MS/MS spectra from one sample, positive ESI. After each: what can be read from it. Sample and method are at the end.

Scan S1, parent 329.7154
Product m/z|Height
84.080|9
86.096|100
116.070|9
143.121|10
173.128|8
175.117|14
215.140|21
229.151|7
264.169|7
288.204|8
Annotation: Small ions: 116.070 C5H10NO2+, 86.096 C5H12N+, 84.080 C5H10N+. Possible markers: 86.096 (leucine or isoleucine immonium). tR 2.3 min.

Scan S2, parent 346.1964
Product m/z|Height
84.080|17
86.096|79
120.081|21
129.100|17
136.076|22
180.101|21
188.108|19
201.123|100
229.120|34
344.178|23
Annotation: Tentative composition C15H28N3O6+. tR 2.3 min.
Chance of each structure for C15H27N3O6 [M+H]+: 0.22 Leu-Asp-Val, CC(C)CC(N)C(=O)NC(CC(=O)O)C(=O)NC(C(=O)O)C(C)C | 0.04 Val-Asp-Ile, CCC(C)C(NC(=O)C(CC(=O)O)NC(=O)C(N)C(C)C)C(=O)O | 0.03 Ile-Asp-Val, CCC(C)C(N)C(=O)NC(CC(=O)O)C(=O)NC(C(=O)O)C(C)C | 0.71 other
Annotated peaks: m/z 229.120 C13H15N3O+• | m/z 201.123 C9H17N2O3+ | m/z 180.101 C10H14NO2+ | m/z 136.076 C8H10NO+ | m/z 120.081 C8H10N+ | m/z 86.096 C5H12N+ | m/z 84.080 C5H10N+

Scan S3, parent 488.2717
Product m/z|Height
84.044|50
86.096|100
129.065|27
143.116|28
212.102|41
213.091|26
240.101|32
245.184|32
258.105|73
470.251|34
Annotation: Small ions: 86.096 C5H12N+, 84.044 C4H6NO+. Possible markers: 86.096 (leucine or isoleucine immonium), 84.044 (glutamate or glutamine fragment). tR 2.3 min.

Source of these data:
Sample origin: Homo sapiens
Acquired on: maXis
This injection: material: feces; clinical group: healthy; method: reverse phase C18, ESI positive, maXis II; extract: methanol-water (1:1)
Project: twin study
Keywords: fecal, NAFLD, twins
Repository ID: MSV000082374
